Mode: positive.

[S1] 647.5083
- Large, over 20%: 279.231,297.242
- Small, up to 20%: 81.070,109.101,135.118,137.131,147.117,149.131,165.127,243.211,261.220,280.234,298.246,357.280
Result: Main product ions: 297.242 C18H33O3+, 279.231 C18H31O2+, 261.220 C18H29O+, 243.211 C18H27+, 147.117 C11H15+, 109.101 C8H13+. Tentative composition C36H71O9+. (p = 0.57). tR 6.6 min.

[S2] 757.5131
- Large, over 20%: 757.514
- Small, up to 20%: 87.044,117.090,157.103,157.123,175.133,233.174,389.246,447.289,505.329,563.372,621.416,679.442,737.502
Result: Small ions: 157.123 C9H17O2+, 87.044 C4H7O2+. tR 9.8 min.

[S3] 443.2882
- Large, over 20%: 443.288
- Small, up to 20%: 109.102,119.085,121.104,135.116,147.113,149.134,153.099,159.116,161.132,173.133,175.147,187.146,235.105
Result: Main product ions: 235.105 C10H16N2NaO3+, 161.132 C12H17+, 153.099 C6H14N2NaO+, 147.113 C6H15N2O2+, 135.116 C10H15+, 119.085 C9H11+. Tentative composition C24H40N2NaO4+. (p = 0.52). tR 6.3 min.

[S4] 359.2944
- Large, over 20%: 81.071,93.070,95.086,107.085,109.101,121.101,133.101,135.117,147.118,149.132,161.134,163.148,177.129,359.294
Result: Fragments: 149.132 C11H17+, 135.117 C10H15+. Tentatively Lithocholic acid, CC(CCC(=O)O)C1CCC2C3CCC4CC(O)CCC4(C)C3CCC12C (C24H40O3, [M+H-H2O]+). Class: Steroids and steroid derivatives. (p = 0.60). tR 7.5 min.
Possible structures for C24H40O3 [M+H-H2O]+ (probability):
- Lithocholic acid, CC(CCC(=O)O)C1CCC2C3CCC4CC(O)CCC4(C)C3CCC12C 60%
- CC(CCC(=O)O)C1CCC2C3CCC4CCCC(O)C4(C)C3CCC12C 4%
- 7alpha-Hydroxy-5beta-cholan-24-oic Acid, CC(CCC(=O)O)C1CCC2C3C(O)CC4CCCCC4(C)C3CCC12C 3%
- other 33%

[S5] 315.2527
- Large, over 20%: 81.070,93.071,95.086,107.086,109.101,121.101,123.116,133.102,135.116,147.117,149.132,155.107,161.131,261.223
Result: Fragments: 109.101 C8H13+, 95.086 C7H11+, 81.070 C6H9+. Likely formula C18H34O4 ([M+H]+, ion C18H35O4+). (p = 0.87). tR 6.2 min.
Possible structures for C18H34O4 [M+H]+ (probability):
- 18-hydroxy-(9,10)-epoxy-octadecanoate, O=C(O)CCCCCCCC1OC1CCCCCCCCO 11%
- other 89%

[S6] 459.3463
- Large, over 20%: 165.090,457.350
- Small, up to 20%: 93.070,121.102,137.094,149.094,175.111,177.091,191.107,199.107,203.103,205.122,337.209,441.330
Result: Tentative composition C29H47O4+. This scan alone may not settle the call. Some main peaks are unassigned, so the spectrum may be mixed. tR 8.5 min.

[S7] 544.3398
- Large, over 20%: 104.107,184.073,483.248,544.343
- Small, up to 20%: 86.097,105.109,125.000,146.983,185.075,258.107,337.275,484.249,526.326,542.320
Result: Assigned ions: 184.073 C5H15NO4P+, 125.000 C2H6O4P+, 104.107 C5H14NO+, 86.097 C5H12N+. Probably LPC 20:4, C28H50NO7P, as [M+H]+. (p = 0.73). tR 6.9 min.

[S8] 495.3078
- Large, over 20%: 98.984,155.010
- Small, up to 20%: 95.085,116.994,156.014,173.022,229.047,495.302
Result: Main product ions: 155.010 C3H8O5P+, 98.984 H4O4P+. Likely formula C24H47O8P ([M+H]+, ion C24H48O8P+). Class: Glycerophospholipids. (p = 0.98). tR 7.8 min.

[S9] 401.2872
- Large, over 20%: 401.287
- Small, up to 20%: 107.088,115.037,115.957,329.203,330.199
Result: Tentative composition C20H42NaO6+. This scan alone may not settle the call. tR 6.9 min.

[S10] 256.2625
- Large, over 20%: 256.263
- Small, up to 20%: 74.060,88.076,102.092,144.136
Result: Likely formula C16H33NO ([M+H]+, ion C16H34NO+). This scan alone may not settle the call. (p = 0.75). tR 8.3 min.
Possible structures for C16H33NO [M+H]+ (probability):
- N-dodecylbutanamide, CCCCCCCCCCCCNC(=O)CCC 10%
- Palmitamide, CCCCCCCCCCCCCCCC(N)=O 7%
- N-tetradecylacetamide, CCCCCCCCCCCCCCNC(C)=O 5%
- other 78%

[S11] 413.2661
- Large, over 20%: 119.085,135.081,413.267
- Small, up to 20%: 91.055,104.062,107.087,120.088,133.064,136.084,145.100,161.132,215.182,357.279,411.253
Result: Fragments: 135.081 C9H11O+, 133.064 C9H9O+, 119.085 C9H11+. [M+Na]+ of C24H38O4; a weak lead is 7alpha-hydroxy-3-oxo-5beta-cholan-24-oate, CC(CCC(=O)O)C1CCC2C3C(O)CC4CC(=O)CCC4(C)C3CCC12C or something close to it. (p = 0.55). tR 6.4 min.
Possible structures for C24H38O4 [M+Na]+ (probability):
- 7alpha-hydroxy-3-oxo-5beta-cholan-24-oate, CC(CCC(=O)O)C1CCC2C3C(O)CC4CC(=O)CCC4(C)C3CCC12C 26%
- CC(CCC(=O)O)C1CCC2C3CC(=O)C4CC(O)CCC4(C)C3CCC12C 17%
- Apocholic acid, CC(CCC(=O)O)C1CCC2=C3CCC4CC(O)CCC4(C)C3CC(O)C21C 13%
- 3beta-Hydroxy-11-oxo-5beta-cholan-24-oic Acid, CC(CCC(=O)O)C1CCC2C3CCC4CC(O)CCC4(C)C3C(=O)CC12C 7%
- other 37%

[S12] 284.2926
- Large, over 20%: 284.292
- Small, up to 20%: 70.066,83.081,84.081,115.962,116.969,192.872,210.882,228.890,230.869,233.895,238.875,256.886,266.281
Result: Neutral losses: H2O to 266.281. Small ions: 84.081 C5H10N+. tR 9.7 min.

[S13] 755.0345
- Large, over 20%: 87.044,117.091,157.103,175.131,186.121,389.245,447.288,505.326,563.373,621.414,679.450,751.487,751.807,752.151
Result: Small ions: 117.091 C6H13O2+, 87.044 C4H7O2+. tR 9.8 min.

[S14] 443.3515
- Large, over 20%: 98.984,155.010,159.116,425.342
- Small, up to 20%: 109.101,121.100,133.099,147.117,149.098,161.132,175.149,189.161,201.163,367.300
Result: Ion formula C29H47O3+; adduct and structure open. This scan alone may not settle the call. Some main peaks are unassigned, so the spectrum may be mixed. tR 7.2 min.

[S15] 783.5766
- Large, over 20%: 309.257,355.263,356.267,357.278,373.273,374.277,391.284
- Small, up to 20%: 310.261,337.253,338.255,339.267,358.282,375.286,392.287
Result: [M+H]+ of C48H78O8; a weak lead is CC(CCC(=O)O)C1CCC2C3C(O)CC4CC(OC(=O)CCC(C)C5CCC6C7C(O)CC8CC(O)CCC8(C)C7CC(O)C56C)CCC4(C)C3CCC12C or something close to it. This scan alone may not settle the call. (p = 0.51). tR 6.3 min.
Possible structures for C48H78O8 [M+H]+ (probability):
- CC(CCC(=O)O)C1CCC2C3C(O)CC4CC(OC(=O)CCC(C)C5CCC6C7C(O)CC8CC(O)CCC8(C)C7CC(O)C56C)CCC4(C)C3CCC12C 27%
- CC(CCC(=O)OC1CCC2(C)C(C1)CC(O)C1C2CC(O)C2(C)C(C(C)CCC(=O)O)CCC12)C1CCC2C3CCC4CC(O)CCC4(C)C3CC(O)C12C 7%
- CC(CCC(=O)OC1CCC2(C)C(C1)CC(O)C1C2CC(O)C2(C)C(C(C)CCC(=O)O)CCC12)C1CCC2C3C(O)CC4CC(O)CCC4(C)C3CCC12C 5%
- other 61%

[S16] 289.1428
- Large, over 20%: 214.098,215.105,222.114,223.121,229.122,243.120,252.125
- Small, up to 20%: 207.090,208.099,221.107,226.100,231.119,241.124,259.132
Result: Neutral losses: CH2O to 259.132, C2H4O2 to 229.122. tR 8.9 min.

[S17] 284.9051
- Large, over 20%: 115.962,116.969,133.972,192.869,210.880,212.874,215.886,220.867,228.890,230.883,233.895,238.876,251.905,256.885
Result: Reads as inorganic or metal-containing ion. (p = 0.80). tR 10.9 min.

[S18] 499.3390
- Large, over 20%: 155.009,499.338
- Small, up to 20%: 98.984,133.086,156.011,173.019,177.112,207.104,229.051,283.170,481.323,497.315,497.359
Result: Likely formula C29H48O5 ([M+Na]+, ion C29H48NaO5+). This scan alone may not settle the call. (p = 0.71). tR 8.5 min.

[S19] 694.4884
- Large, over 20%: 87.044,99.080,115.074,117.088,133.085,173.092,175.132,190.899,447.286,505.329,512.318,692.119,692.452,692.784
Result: Small ions: 173.092 C7H13N2O3+, 87.044 C4H7O2+. tR 10.6 min.

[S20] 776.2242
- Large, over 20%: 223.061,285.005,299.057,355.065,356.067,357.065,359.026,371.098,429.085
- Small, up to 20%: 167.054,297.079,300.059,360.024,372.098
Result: Reads as siloxane background ion. (p = 0.95). tR 10.4 min.

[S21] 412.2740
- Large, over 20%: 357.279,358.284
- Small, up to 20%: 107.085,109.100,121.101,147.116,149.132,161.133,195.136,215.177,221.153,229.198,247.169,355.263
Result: Small ions: 121.101 C9H13+, 107.085 C8H11+. tR 6.7 min.

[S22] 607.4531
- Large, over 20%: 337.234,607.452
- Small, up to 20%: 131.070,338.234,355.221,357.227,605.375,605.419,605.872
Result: Tentative composition C34H64NaO7+. tR 7.9 min.

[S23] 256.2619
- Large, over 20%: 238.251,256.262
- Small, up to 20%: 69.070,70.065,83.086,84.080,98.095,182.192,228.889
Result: Neutral losses: H2O to 238.251. Small ions: 70.065 C4H8N+, 69.070 C5H9+. tR 9.2 min.

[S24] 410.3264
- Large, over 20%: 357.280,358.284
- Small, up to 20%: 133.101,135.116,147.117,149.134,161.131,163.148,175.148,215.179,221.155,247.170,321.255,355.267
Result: Fragment formulas: 215.179 C16H23+, 175.148 C13H19+, 147.117 C11H15+, 135.116 C10H15+. Ion formula C24H44NO4+; adduct and structure open. tR 6.8 min.

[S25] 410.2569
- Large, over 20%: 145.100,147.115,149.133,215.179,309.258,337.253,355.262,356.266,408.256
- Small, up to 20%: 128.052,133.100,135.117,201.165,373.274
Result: Small ions: 149.133 C11H17+, 135.117 C10H15+. tR 6.3 min.

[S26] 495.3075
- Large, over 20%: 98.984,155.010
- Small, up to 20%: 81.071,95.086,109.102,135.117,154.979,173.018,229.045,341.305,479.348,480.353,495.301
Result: Fragment formulas: 341.305 C21H41O3+, 155.010 C3H8O5P+, 135.117 C10H15+, 109.102 C8H13+, 98.984 H4O4P+, 95.086 C7H11+. Likely formula C24H47O8P ([M+H]+, ion C24H48O8P+). Class: Glycerophospholipids. (p = 0.96). tR 8.2 min.

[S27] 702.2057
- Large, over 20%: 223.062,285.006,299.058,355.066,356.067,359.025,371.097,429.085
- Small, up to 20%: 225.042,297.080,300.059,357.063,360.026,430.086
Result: Reads as siloxane background ion. (p = 0.95). tR 9.9 min.

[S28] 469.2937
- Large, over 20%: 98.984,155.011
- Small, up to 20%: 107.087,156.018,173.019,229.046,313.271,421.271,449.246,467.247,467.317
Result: Fragments: 421.271 C21H42O6P+, 229.046 C6H14O7P+, 155.011 C3H8O5P+, 98.984 H4O4P+. Tentatively the lipid LPG O-16:1 (C22H45O8P, [M+H]+). (p = 0.67). tR 7.5 min.

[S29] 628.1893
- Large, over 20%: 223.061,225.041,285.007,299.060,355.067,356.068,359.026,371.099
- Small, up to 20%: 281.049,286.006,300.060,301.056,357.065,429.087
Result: Reads as siloxane background ion. (p = 0.95). tR 9.4 min.

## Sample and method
Source: Rattus norvegicus
Acquired on: impact
Run details: method: C18 reversed-phase UHPLC, positive mode, Bruker maXis Impact; material: cecal content
Tags: GNPS, Metabolomics
